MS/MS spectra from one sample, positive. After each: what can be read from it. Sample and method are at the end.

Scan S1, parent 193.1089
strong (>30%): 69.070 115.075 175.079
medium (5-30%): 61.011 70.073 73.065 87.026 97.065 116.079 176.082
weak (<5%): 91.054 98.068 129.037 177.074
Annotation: Composition C8H18NO2S+; not identified further. What was isolated is the M+1 isotope of that ion. Observed at 1.7 min.

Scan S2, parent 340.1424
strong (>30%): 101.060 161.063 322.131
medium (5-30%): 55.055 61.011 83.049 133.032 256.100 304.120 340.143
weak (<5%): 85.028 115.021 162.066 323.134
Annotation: Neutral losses: H2O to 322.131. Candidate ion formulas, none certain: C13H26NO7S+ (score 0.79, explains 87%). If right, neutral C13H25NO7S, [M+H]+. Under C13H26NO7S+: assigned ions: 322.131 C13H24NO6S+, 304.120 C13H22NO5S+, 256.100 C12H18NO3S+, 161.063 C7H13O2S+, 133.032 C5H9O2S+, 115.021 C5H7OS+, 101.060 C5H9O2+, 85.028 C4H5O2+, 83.049 C5H7O+, 61.011 C2H5S+, 55.055 C4H7+. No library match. Observed at 0.6 min.

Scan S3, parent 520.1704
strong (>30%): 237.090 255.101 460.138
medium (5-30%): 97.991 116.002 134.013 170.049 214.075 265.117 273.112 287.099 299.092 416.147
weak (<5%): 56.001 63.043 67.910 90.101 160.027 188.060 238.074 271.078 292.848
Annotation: No confident formula. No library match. Observed at 1.5 min.

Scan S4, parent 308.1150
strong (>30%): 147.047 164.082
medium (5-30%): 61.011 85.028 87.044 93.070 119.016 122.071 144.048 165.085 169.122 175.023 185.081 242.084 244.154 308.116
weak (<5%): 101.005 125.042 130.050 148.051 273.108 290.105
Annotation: Ion formula probably C12H22NO6S+. Another ion of the same compound would help confirm this. Observed at 0.4 min.
Assigned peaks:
61.011 = C2H5S+
85.028 = C4H5O2+
87.044 = C4H7O2+
93.070 = C7H9+
119.016 = C4H7O2S+
125.042 = C7H9S+
130.050 = C5H8NO3+
144.048 = C6H10NOS+
147.047 = C6H11O2S+
169.122 = C10H17O2+
185.081 = C9H13O4+
242.084 = C11H16NO3S+ loss of CH6O3
244.154 = C12H22NO4+ loss of O2S
290.105 = C12H20NO5S+ loss of H2O
308.116 = precursor

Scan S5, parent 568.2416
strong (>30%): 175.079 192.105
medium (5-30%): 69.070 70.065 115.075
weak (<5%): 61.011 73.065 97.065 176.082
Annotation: By mass alone: 115.075 C6H11O2+, 70.065 C4H8N+, 69.070 C5H9+. Candidate ion formulas, none certain: C24H42NO12S+ (score 0.18, explains 94%). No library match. Observed at 1.9 min.

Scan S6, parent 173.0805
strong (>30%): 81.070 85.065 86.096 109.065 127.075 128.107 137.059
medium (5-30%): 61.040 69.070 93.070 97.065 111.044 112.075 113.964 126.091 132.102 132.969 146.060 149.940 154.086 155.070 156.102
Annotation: Neutral losses: H2O to 155.070, 2 H2O to 137.059, CH2O2 to 127.075, CH2O2 + H2O to 109.065. By mass alone: 155.070 C8H11O3+, 127.075 C7H11O2+, 112.075 C6H10NO+, 111.044 C6H7O2+, 109.065 C7H9O+, 97.065 C6H9O+, 93.070 C7H9+, 85.065 C5H9O+, 81.070 C6H9+, 69.070 C5H9+. No confident formula. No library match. Observed at 2.0 min.

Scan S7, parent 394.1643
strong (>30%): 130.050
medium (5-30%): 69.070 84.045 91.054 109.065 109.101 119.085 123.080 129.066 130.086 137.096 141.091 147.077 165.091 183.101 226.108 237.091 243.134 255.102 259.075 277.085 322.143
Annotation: By mass alone: 141.091 C8H13O2+, 137.096 C9H13O+, 130.086 C6H12NO2+, 130.050 C5H8NO3+, 129.066 C5H9N2O2+, 123.080 C8H11O+, 119.085 C9H11+, 109.101 C8H13+, 109.065 C7H9O+, 91.054 C7H7+, 84.045 C4H6NO+, 69.070 C5H9+. Possible markers: 84.045 (glutamate or glutamine fragment). No confident formula. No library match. Observed at 1.5 min.

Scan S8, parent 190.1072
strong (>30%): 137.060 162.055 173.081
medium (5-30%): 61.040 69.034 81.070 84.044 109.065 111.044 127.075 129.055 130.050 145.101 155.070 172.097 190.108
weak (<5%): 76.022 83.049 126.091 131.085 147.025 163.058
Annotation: Likely formula C8H12O4 ([M+NH4]+, ion C8H16NO4+). Observed at 1.1 min.
Assigned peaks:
69.034 = C4H5O+
81.070 = C6H9+
83.049 = C5H7O+
109.065 = C7H9O+ loss of CH7NO3
111.044 = C6H7O2+ loss of C2H9NO2
127.075 = C7H11O2+ loss of CH5NO2
129.055 = C6H9O3+ loss of C2H7NO
137.060 = C8H9O2+ loss of 2 H2O + NH3
155.070 = C8H11O3+ loss of H2O + NH3
172.097 = C8H14NO3+ loss of H2O
173.081 = C8H13O4+ loss of NH3
190.108 = precursor

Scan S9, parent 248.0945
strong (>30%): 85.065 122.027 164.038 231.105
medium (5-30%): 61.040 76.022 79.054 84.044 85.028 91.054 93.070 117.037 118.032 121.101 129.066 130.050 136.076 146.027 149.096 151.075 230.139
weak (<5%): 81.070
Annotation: Ion formula probably C10H18NO4S+. A better scan would help confirm this. Observed at 1.9 min.
Assigned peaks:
76.022 = C2H6NS+
79.054 = C6H7+
81.070 = C6H9+
84.044 = C4H6NO+
85.028 = C4H5O2+
85.065 = C5H9O+
91.054 = C7H7+
93.070 = C7H9+
117.037 = C5H9OS+
118.032 = C4H8NOS+
121.101 = C9H13+
122.027 = C3H8NO2S+
130.050 = C5H8NO3+
136.076 = C8H10NO+
146.027 = C5H8NO2S+
149.096 = C10H13O+ loss of H5NO3S
151.075 = C9H11O2+ loss of CH7NO2S
164.038 = C5H10NO3S+ loss of C5H8O

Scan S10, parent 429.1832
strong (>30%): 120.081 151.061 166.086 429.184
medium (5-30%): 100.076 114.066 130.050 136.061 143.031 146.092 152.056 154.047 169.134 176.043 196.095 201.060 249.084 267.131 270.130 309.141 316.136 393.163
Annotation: Likely formula C17H30N2O9 ([M+Na]+, ion C17H30N2NaO9+). Another ion of the same compound would help confirm this. Observed at 0.5 min.
Assigned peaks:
100.076 = C5H10NO+
120.081 = C8H10N+
130.050 = C5H8NO3+
143.031 = C4H8NaO4+
154.047 = C5H9NNaO3+
166.086 = C9H12NO2+
169.134 = C9H17N2O+
196.095 = C8H15NNaO3+
201.060 = C5H13O8+
249.084 = C10H14N2NaO4+
267.131 = C11H20N2NaO4+
270.130 = C11H21NNaO5+
309.141 = C13H22N2NaO5+
316.136 = C12H23NNaO7+
429.184 = precursor

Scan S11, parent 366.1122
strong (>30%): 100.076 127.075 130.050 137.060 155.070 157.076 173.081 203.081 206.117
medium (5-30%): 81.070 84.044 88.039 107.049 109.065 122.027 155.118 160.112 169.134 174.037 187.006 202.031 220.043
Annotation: By mass alone: 169.134 C9H17N2O+, 160.112 C11H14N+, 157.076 C10H9N2+, 155.118 C8H15N2O+, 155.070 C8H11O3+, 130.050 C5H8NO3+, 127.075 C7H11O2+, 109.065 C7H9O+, 107.049 C7H7O+, 100.076 C5H10NO+, 88.039 C3H6NO2+, 84.044 C4H6NO+, 81.070 C6H9+. Candidate ion formulas, none certain: C16H20N3O5S+ (score 0.28, explains 100%). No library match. Observed at 1.4 min.

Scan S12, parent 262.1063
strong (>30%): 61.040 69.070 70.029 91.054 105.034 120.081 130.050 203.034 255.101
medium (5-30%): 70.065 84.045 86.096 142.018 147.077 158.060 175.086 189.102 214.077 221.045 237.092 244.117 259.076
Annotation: Neutral losses: C3H9N to 203.034. By mass alone: 130.050 C5H8NO3+, 120.081 C8H10N+, 91.054 C7H7+, 86.096 C5H12N+, 84.045 C4H6NO+, 70.065 C4H8N+, 70.029 C3H4NO+, 69.070 C5H9+. Possible markers: 120.081 (phenylalanine immonium), 91.054 (benzyl or tropylium), 84.045 (glutamate or glutamine fragment). No confident formula. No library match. Observed at 1.5 min.

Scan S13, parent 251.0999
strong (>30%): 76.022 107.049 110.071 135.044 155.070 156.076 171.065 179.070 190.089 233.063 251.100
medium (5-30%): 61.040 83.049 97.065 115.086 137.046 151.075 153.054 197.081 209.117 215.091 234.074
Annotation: Neutral losses: NH3 to 234.074. By mass alone: 171.065 C8H11O4+, 156.076 C6H10N3O2+, 155.070 C8H11O3+, 153.054 C8H9O3+, 115.086 C5H11N2O+, 110.071 C5H8N3+, 107.049 C7H7O+, 97.065 C6H9O+, 83.049 C5H7O+. Possible markers: 110.071 (histidine immonium). No confident formula. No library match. Observed at 0.7 min.

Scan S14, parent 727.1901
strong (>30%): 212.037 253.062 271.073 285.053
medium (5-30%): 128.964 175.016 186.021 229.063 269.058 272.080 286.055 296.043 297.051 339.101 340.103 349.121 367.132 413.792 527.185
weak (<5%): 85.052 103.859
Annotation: Candidate ion formulas, none certain: C22H40N4O21P+ (score 0.21, explains 90%). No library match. Observed at 1.8 min.

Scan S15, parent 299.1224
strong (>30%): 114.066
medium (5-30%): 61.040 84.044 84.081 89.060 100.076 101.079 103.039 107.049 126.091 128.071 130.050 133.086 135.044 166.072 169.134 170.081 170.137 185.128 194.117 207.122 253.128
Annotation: Ion formula probably C11H20N2NaO6+. Another ion of the same compound would help confirm this. Observed at 0.8 min.

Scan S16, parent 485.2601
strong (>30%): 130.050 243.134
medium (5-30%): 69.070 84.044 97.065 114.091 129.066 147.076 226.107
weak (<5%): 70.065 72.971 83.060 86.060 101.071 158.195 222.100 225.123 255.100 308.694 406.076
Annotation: Ion formula probably C22H37N4O8+. Class: Carboxylic acids and derivatives. Observed at 1.5 min.
Assigned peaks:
69.070 = C5H9+
83.060 = C4H7N2+
84.044 = C4H6NO+
97.065 = C6H9O+
114.091 = C6H12NO+
129.066 = C5H9N2O2+
130.050 = C5H8NO3+
147.076 = C5H11N2O3+
226.107 = C11H16NO4+
243.134 = C11H19N2O4+

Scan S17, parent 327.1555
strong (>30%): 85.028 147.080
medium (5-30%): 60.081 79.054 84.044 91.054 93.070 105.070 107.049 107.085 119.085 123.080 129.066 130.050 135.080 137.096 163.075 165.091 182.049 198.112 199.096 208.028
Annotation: Likely formula C15H22N2O6 ([M+H]+, ion C15H23N2O6+). A better scan would help confirm this. Observed at 2.5 min.
Assigned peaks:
60.081 = C3H10N+
79.054 = C6H7+
84.044 = C4H6NO+
85.028 = C4H5O2+
91.054 = C7H7+
93.070 = C7H9+
105.070 = C8H9+
107.049 = C7H7O+
107.085 = C8H11+
119.085 = C9H11+
123.080 = C8H11O+
129.066 = C5H9N2O2+
130.050 = C5H8NO3+
135.080 = C9H11O+
137.096 = C9H13O+
147.080 = C10H11O+
163.075 = C10H11O2+
165.091 = C10H13O2+
198.112 = C10H16NO3+
199.096 = C10H15O4+

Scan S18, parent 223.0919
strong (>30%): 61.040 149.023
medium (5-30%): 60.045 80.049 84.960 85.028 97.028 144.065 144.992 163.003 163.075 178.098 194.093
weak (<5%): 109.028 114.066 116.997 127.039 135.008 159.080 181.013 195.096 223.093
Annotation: [M+H]+ of C7H14N2O6; a weak lead is NC(=O)NC1OC(CO)C(O)C(O)C1O or something close to it. Observed at 1.9 min.

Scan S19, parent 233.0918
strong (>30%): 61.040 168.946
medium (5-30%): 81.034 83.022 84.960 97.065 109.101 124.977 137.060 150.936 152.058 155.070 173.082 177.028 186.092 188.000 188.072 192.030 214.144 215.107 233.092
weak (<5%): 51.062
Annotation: By mass alone: 155.070 C8H11O3+, 109.101 C8H13+, 97.065 C6H9O+, 81.034 C5H5O+. No confident formula. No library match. Observed at 0.2 min.

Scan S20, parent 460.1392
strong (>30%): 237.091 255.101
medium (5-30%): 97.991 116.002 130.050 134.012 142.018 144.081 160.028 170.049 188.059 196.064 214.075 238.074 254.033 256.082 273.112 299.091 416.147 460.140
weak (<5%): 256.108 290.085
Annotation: By mass alone: 144.081 C10H10N+, 130.050 C5H8NO3+. No confident formula. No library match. Observed at 1.4 min.

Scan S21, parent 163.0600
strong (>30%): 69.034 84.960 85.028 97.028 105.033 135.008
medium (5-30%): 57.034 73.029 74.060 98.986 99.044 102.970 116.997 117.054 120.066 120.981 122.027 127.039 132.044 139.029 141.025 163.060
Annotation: Neutral losses: 2 H2O to 127.039, CH2O2 to 117.054, CH2O2 + H2O to 99.044. By mass alone: 117.054 C5H9O3+, 99.044 C5H7O2+, 97.028 C5H5O2+, 85.028 C4H5O2+, 73.029 C3H5O2+, 69.034 C4H5O+, 57.034 C3H5O+. No confident formula. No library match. Observed at 1.1 min.

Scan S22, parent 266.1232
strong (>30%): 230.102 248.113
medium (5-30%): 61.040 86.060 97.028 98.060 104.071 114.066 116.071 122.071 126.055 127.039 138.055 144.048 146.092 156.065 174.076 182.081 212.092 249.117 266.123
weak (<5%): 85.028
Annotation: [M+H]+ of C10H19NO7; a weak lead is 1-[(3-carboxypropyl)amino]-1-deoxy-fructofuranose, O=C(O)CCCNCC1(O)OC(CO)C(O)C1O or something close to it. Class: Carboxylic acids and derivatives. Observed at 0.3 min.
Candidates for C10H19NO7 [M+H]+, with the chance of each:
37% 1-[(3-carboxypropyl)amino]-1-deoxy-fructofuranose, O=C(O)CCCNCC1(O)OC(CO)C(O)C1O
3% O=C(O)CCCNCC1(O)OCC(O)C(O)C1O
60% something else
Assigned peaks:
86.060 = C4H8NO+
97.028 = C5H5O2+
98.060 = C5H8NO+
104.071 = C4H10NO2+
116.071 = C5H10NO2+
126.055 = C6H8NO2+
127.039 = C6H7O3+
138.055 = C7H8NO2+
156.065 = C7H10NO3+
174.076 = C7H12NO4+ loss of C3H8O3
182.081 = C9H12NO3+ loss of CH8O4
212.092 = C10H14NO4+ loss of 3 H2O
230.102 = C10H16NO5+ loss of 2 H2O
248.113 = C10H18NO6+ loss of H2O
266.123 = precursor

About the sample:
Sample origin: Homo sapiens
Mass spectrometer: Q Exactive
Method: C18 RP-UHPLC, positive mode, Q Exactive
Clinical group: type 1 diabetes, overweight
Material: urine
Project: IIN - Seed Urine Data
MassIVE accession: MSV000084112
